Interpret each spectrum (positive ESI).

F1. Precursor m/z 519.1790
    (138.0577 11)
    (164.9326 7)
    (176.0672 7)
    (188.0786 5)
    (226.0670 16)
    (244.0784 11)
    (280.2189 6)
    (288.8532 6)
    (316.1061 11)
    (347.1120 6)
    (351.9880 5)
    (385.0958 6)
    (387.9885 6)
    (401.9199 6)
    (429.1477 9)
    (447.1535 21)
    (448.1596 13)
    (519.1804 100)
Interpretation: Ion formula probably C19H32N2NaO13+. A better scan would help confirm this. tR 0.5 min.
Candidates for C19H32N2O13 [M+Na]+, with the chance of each: beta-MurNAc-(1->4)-GlcpNAc, CC(=O)NC1C(O)OC(CO)C(OC2OC(CO)C(O)C(OC(C)C(=O)O)C2NC(C)=O)C1O 19%; (NAG)(NAM)-None, CC(=O)NC1C(OC2C(CO)OC(O)C(NC(C)=O)C2OC(C)C(=O)O)OC(CO)C(O)C1O 12%; CC(=O)NC1C(OC(=O)C(C)OC2C(O)C(CO)OC(O)C2NC(C)=O)OC(CO)C(O)C1O 3%; something else 66%

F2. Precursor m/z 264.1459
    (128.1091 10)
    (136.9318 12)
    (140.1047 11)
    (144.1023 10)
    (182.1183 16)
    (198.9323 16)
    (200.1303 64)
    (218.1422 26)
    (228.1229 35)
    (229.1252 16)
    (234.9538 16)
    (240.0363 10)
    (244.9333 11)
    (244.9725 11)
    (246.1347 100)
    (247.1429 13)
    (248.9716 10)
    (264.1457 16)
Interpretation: Losses from the precursor: H2O to 246.1347, CH2O2 to 218.1422, CH2O2 + H2O to 200.1303. Ion formula probably C11H22NO6+. This spectrum alone may not be enough to confirm it. tR 0.5 min.

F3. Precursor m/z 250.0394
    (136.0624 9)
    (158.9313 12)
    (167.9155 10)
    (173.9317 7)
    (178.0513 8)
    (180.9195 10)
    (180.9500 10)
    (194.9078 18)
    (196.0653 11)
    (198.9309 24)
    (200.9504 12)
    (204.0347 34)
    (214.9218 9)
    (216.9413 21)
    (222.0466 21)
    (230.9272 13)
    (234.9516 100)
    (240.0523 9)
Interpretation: Losses from the precursor: CO to 222.0466, CH2O2 to 204.0347. Formula: undetermined. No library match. tR 0.8 min.

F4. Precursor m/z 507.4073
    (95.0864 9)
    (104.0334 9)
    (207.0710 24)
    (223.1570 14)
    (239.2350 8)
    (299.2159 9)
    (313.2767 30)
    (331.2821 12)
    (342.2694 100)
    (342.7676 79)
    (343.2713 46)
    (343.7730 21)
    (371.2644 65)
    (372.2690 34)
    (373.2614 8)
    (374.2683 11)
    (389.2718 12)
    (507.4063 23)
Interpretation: Formula: undetermined. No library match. tR 9.2 min.

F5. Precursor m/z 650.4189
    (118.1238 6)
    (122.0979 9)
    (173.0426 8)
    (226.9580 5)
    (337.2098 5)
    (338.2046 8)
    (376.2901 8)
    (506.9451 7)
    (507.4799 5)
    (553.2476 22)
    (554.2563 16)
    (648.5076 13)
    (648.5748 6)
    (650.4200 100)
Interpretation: Formula: undetermined. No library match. tR 9.5 min.

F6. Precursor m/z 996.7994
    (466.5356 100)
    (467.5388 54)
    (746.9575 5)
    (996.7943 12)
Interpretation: Ion formula probably C65H106NO6+. tR 9.5 min.

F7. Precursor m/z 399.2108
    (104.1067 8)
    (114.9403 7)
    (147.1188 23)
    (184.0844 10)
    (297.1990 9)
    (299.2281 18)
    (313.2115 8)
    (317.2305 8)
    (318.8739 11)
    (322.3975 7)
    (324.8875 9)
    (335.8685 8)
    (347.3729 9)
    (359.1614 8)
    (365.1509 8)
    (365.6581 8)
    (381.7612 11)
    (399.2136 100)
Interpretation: Losses from the precursor: C3H2O3 to 313.2115. Formula: undetermined. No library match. tR 9.7 min.

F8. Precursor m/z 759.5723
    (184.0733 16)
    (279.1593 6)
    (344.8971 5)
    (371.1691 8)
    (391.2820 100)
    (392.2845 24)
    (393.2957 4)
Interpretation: Ion formula probably C44H80NaO8+. tR 11.1 min.

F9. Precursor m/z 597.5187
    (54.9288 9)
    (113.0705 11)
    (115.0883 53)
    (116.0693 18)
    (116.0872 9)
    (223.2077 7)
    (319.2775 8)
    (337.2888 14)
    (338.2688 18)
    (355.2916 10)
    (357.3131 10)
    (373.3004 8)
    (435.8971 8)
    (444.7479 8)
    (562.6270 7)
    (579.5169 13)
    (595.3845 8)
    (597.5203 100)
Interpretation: Fragments: 338.2688 C20H36NO3+, 337.2888 C20H37N2O2+, 116.0693 C5H10NO2+, 115.0883 C5H11N2O+. [M+H]+ of C35H68N2O5; probably CCCCCCCCCCCCCCC(=O)OC(CCCCCCC)CCCCCCC(=O)NC(CCCN)C(=O)O or a near isomer. Class: Carboxylic acids and derivatives. tR 11.1 min.
Candidates for C35H68N2O5 [M+H]+, with the chance of each: CCCCCCCCCCCCCCC(=O)OC(CCCCCCC)CCCCCCC(=O)NC(CCCN)C(=O)O 36%; 5-amino-2-(9-decanoyloxyicosanoylamino)pentanoic acid, CCCCCCCCCCCC(CCCCCCCC(=O)NC(CCCN)C(=O)O)OC(=O)CCCCCCCCC 6%; 5-amino-2-(9-undecanoyloxynonadecanoylamino)pentanoic acid, CCCCCCCCCCC(=O)OC(CCCCCCCCCC)CCCCCCCC(=O)NC(CCCN)C(=O)O 6%; 5-amino-2-(7-icosanoyloxydecanoylamino)pentanoic acid, CCCCCCCCCCCCCCCCCCCC(=O)OC(CCC)CCCCCC(=O)NC(CCCN)C(=O)O 5%; 5-amino-2-(9-dodecanoyloxyoctadecanoylamino)pentanoic acid, CCCCCCCCCCCC(=O)OC(CCCCCCCCC)CCCCCCCC(=O)NC(CCCN)C(=O)O 4%; something else 43%

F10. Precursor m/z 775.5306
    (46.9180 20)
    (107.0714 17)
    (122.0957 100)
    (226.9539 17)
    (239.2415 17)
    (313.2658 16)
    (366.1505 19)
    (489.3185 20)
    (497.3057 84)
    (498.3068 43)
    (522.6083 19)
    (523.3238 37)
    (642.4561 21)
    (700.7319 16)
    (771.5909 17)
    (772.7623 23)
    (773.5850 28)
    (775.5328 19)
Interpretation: Ion formula probably C41H77NO10P+. The selected precursor is its M+1 isotope peak. tR 12.0 min.

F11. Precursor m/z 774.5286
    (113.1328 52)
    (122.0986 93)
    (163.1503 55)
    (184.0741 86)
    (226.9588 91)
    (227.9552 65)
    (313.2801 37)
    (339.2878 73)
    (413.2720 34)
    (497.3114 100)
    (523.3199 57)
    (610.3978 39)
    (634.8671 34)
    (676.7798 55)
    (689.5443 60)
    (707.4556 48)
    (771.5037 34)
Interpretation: Assigned ions: 339.2878 C21H39O3+, 227.9552 C3H3NO9P+, 226.9588 C4H4O9P+, 163.1503 C12H19+. Ion formula probably C41H77NO10P+. tR 12.0 min.

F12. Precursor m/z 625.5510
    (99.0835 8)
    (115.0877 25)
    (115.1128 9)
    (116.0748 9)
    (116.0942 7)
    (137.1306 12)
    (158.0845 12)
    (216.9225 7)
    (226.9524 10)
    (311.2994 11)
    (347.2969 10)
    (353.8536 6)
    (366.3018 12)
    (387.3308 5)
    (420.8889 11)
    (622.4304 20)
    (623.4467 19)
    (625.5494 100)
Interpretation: Fragment formulas: 366.3018 C22H40NO3+, 115.0877 C5H11N2O+. Ion formula probably C37H73N2O5+. tR 12.5 min.

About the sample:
Mass spectrometer: maXis
Preparation in this study: Tooth scrapings extracted with 2:1:1 methanol-acetonitrile-water, sonicated, dried, redissolved in 80% methanol; UPLC Kinetex C18, maXis Q-TOF, positive ESI, m/z 50-2000, data-dependent MS/MS.
Clinical group: chronic periodontitis
Method: C18 reversed-phase UPLC, maXis Q-TOF, positive ESI
Time: month 3 (visit 3)
Data set: Periodontitis
Tags: periodontitis
